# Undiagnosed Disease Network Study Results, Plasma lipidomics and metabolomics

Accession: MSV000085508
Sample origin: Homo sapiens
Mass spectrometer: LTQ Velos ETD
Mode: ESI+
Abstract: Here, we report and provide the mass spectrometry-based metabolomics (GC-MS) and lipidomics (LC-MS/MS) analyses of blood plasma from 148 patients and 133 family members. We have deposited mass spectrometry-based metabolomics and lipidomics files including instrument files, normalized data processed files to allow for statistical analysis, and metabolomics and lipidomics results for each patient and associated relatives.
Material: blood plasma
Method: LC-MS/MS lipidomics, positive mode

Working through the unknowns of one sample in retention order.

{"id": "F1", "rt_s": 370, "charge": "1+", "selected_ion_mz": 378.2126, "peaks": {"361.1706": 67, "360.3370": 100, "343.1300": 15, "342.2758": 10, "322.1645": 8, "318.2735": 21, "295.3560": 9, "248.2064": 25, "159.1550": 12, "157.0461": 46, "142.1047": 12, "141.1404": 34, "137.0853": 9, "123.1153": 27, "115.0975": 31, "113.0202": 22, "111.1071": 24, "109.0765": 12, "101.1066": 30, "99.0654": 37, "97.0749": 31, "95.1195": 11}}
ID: By mass alone: 115.0975 C4H11N4+, 109.0765 C6H9N2+, 101.1066 C5H13N2+.

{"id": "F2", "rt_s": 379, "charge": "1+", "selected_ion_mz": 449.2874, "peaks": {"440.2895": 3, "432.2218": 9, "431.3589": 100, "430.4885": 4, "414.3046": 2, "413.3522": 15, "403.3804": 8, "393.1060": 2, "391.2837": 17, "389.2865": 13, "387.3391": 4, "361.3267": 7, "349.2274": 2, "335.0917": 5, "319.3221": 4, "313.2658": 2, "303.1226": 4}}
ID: Ion formula C24H42NaO6+; adduct and structure open. This ion alone may not settle the call.

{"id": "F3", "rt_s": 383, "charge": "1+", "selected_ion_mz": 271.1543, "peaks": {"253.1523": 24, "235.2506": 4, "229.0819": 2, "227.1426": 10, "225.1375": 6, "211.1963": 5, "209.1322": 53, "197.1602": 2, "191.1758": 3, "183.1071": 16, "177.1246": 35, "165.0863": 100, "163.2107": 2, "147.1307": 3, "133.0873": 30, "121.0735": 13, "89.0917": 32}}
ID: Ion formula C14H23O5+; adduct and structure open. A better scan would help confirm this. Much of the strong signal is not assigned to this ion.

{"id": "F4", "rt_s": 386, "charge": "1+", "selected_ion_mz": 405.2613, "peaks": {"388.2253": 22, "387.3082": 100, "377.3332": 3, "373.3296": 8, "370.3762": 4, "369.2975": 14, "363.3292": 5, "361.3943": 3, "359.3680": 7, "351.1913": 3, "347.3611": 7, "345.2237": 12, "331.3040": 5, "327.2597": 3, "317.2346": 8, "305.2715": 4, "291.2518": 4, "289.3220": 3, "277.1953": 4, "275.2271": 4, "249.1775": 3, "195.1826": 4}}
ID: Best ion formula, uncertain: C22H38NaO5+. This ion alone may not settle the call.

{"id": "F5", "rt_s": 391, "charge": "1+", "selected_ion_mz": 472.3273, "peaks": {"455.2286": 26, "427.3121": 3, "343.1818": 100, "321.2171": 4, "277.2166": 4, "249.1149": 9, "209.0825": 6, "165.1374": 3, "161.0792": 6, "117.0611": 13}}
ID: Ion formula C25H46NO7+; adduct and structure open. A better scan would help confirm this. Much of the strong signal is not assigned to this ion.

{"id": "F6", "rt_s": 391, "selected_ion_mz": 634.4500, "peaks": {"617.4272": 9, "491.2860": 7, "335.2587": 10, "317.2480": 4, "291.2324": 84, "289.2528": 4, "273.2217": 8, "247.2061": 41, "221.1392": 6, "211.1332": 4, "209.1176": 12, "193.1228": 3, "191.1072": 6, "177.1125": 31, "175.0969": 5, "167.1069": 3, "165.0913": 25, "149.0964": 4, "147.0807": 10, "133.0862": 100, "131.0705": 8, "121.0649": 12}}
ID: [M+NH4]+ of C33H60O10; best candidate, uncertain: Nonoxynol-9, CCCCCCCCCc1ccc(OCCOCCOCCOCCOCCOCCOCCOCCOCCO)cc1. Class: Phenol ethers.
Candidates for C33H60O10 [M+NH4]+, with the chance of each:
  Nonoxynol-9, CCCCCCCCCc1ccc(OCCOCCOCCOCCOCCOCCOCCOCCOCCO)cc1 (0.52)
  CCC(C)CCC(CC)c1ccc(OCCOCCOCCOCCOCCOCCOCCOCCOCCO)cc1 (0.07)
  CCC(C)CC(C)(CC)c1ccc(OCCOCCOCCOCCOCCOCCOCCOCCOCCO)cc1 (0.06)
  CCCCCCC(C)(C)c1ccc(OCCOCCOCCOCCOCCOCCOCCOCCOCCO)cc1 (0.05)
  not listed (0.30)
Peak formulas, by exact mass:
  121.0649 = C8H9O+
  131.0705 = C6H11O3+
  133.0862 = C6H13O3+
  147.0807 = C10H11O+
  165.0913 = C10H13O2+
  175.0969 = C8H15O4+
  177.1125 = C8H17O4+
  191.1072 = C12H15O2+
  209.1176 = C12H17O3+
  221.1392 = C10H21O5+
  247.2061 = C17H27O+
  273.2217 = C19H29O+
  291.2324 = C19H31O2+
  335.2587 = C21H35O3+
  491.2860 = C24H43O10+ loss of C9H21N
  617.4272 = C33H61O10+ loss of NH3

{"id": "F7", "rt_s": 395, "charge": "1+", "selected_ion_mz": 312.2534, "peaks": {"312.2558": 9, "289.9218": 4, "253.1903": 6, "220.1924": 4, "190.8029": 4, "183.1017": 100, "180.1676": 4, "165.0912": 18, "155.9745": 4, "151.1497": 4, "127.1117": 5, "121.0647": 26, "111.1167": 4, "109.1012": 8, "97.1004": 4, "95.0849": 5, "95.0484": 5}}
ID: Likely NP-40, CC(C)(C)CC(C)(C)c1ccc(OCCOCCO)cc1 (C18H30O3, [M+NH4]+).
Candidates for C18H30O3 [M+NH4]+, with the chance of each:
  NP-40, CC(C)(C)CC(C)(C)c1ccc(OCCOCCO)cc1 (0.74)
  not listed (0.26)
Peak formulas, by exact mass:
  95.0484 = C6H7O+
  95.0849 = C7H11+
  97.1004 = C7H13+
  109.1012 = C8H13+
  111.1167 = C8H15+
  121.0647 = C8H9O+ loss of C10H25NO2
  127.1117 = C8H15O+ loss of C10H19NO2
  165.0912 = C10H13O2+ loss of C8H21NO
  183.1017 = C10H15O3+ loss of C8H19N
  312.2558 = precursor

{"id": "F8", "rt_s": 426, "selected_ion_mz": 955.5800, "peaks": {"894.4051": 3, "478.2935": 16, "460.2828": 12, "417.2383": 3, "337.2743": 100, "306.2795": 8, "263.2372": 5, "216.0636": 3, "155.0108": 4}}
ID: Best ion formula, uncertain: C46H89N2O14P2+. Class: Glycerophospholipids.
Peak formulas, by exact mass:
  263.2372 = C18H31O+
  306.2795 = C20H36NO+
  337.2743 = C21H37O3+

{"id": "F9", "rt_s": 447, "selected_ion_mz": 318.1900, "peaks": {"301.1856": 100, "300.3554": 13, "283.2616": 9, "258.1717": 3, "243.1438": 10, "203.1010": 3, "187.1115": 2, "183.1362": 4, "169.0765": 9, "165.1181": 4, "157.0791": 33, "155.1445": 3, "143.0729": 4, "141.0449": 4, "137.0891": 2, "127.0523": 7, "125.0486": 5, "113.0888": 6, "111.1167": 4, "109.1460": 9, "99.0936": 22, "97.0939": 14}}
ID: Ion formula C15H28NO6+; adduct and structure open. A better scan would help confirm this.

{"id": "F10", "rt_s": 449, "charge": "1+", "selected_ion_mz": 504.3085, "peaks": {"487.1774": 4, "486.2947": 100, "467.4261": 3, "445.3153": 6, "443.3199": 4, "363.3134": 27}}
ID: Ion formula C25H47NO7P+; adduct and structure open. A better scan would help confirm this.

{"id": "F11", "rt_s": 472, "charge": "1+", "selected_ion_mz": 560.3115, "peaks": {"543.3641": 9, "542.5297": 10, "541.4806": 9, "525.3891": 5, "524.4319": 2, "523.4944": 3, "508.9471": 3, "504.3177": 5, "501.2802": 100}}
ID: Ion formula C26H52KNO7P+; adduct and structure open. A better scan would help confirm this. Much of the strong signal is not assigned to this ion.

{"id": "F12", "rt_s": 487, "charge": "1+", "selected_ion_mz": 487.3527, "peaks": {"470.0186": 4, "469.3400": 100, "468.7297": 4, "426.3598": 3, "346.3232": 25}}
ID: Best ion formula, uncertain: C29H47N2O4+. A better scan would help confirm this.

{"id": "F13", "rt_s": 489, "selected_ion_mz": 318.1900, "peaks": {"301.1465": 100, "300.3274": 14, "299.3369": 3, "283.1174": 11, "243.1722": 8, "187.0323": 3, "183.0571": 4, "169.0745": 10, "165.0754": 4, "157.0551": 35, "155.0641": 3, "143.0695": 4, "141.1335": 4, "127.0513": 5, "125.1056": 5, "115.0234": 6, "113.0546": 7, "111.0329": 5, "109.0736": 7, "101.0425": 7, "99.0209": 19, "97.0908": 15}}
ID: Ion formula C15H28NO6+; adduct and structure open. A better scan would help confirm this. Much of the strong signal is not assigned to this ion.

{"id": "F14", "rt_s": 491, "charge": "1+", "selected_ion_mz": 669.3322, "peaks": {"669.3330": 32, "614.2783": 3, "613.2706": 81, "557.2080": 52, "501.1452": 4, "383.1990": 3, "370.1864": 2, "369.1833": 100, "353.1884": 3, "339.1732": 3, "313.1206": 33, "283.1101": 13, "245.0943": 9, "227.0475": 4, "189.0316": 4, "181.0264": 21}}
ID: Losses from the precursor: C4H8 to 613.2706. Candidate ion formulas, none certain: C41H46N2NaO5+ (score 0.11, explains 98%).

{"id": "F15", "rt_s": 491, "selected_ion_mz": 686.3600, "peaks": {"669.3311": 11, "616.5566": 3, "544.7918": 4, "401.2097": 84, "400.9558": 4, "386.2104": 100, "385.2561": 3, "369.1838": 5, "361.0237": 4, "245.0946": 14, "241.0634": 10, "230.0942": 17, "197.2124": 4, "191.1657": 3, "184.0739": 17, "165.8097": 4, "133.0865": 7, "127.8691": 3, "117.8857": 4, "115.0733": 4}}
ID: By mass alone: 133.0865 C6H13O3+. Candidate ion formulas, none certain: C43H48N3O5+ (score 0.09, explains 76%).

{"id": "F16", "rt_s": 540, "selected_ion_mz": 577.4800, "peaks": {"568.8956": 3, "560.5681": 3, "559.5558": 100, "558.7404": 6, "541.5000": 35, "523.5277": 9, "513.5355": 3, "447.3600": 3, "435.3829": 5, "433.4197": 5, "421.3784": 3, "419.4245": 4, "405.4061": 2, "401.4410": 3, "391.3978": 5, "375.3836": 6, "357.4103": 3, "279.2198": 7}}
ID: Ion formula C36H65O5+; adduct and structure open. A better scan would help confirm this. Much of the strong signal is not assigned to this ion.

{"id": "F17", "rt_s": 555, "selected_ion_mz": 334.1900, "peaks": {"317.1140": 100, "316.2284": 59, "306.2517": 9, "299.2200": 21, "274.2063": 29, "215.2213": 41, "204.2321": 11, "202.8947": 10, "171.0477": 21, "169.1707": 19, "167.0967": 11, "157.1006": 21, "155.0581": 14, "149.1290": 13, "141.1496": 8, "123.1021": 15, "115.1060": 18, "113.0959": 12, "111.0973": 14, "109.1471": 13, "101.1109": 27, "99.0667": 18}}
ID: By mass alone: 169.1707 C10H21N2+, 157.1006 C12H13+.

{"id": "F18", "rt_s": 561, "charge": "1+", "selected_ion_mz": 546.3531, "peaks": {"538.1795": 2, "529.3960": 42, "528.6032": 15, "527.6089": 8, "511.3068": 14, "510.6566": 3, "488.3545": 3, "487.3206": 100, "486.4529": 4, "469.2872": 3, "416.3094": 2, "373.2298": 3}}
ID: Tentatively the lipid LPC 18:0 (C26H54NO7P, [M+Na]+). A better scan would help confirm this.
Peak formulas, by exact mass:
  487.3206 = C26H48O6P+ loss of H6NNaO

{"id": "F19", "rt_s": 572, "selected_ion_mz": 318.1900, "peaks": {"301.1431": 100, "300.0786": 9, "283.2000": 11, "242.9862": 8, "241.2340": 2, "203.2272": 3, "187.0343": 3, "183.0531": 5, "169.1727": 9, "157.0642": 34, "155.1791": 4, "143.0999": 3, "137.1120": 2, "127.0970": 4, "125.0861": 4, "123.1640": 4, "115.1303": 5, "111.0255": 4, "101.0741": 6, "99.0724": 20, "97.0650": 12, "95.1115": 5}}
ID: Ion formula C15H28NO6+; adduct and structure open. A better scan would help confirm this. Much of the strong signal is not assigned to this ion.

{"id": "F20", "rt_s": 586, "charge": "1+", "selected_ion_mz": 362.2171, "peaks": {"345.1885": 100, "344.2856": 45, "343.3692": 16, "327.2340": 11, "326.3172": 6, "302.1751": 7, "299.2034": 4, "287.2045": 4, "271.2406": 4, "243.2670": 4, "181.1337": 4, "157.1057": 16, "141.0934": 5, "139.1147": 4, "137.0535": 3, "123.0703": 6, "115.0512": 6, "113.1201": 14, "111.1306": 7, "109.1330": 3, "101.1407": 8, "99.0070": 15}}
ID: Ion formula C17H32NO7+; adduct and structure open. A better scan would help confirm this.

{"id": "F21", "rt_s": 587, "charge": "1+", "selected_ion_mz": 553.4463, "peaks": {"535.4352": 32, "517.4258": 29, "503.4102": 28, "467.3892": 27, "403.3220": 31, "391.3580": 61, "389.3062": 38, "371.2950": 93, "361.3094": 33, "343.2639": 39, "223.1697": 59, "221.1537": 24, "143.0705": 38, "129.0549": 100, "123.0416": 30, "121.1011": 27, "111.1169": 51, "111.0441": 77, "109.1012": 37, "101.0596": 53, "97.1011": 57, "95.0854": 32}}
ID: Best ion formula, uncertain: C33H61O6+.
Peak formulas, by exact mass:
  95.0854 = C7H11+
  97.1011 = C7H13+
  101.0596 = C5H9O2+
  109.1012 = C8H13+
  111.0441 = C6H7O2+
  111.1169 = C8H15+
  121.1011 = C9H13+
  129.0549 = C6H9O3+
  143.0705 = C7H11O3+
  221.1537 = C14H21O2+
  223.1697 = C14H23O2+
  361.3094 = C24H41O2+ loss of C9H20O4
  391.3580 = C26H47O2+ loss of C7H14O4
  467.3892 = C32H51O2+ loss of CH10O4
  503.4102 = C32H55O4+ loss of CH6O2
  517.4258 = C33H57O4+ loss of 2 H2O
  535.4352 = C33H59O5+ loss of H2O

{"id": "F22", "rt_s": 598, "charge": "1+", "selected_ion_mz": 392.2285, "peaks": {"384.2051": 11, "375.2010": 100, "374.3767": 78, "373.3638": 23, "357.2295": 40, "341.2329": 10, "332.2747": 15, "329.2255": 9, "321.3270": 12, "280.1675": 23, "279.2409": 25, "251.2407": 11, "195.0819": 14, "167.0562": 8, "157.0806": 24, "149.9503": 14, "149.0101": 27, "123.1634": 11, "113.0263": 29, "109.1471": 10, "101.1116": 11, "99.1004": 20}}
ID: Losses from the precursor: NH3 to 375.2010.
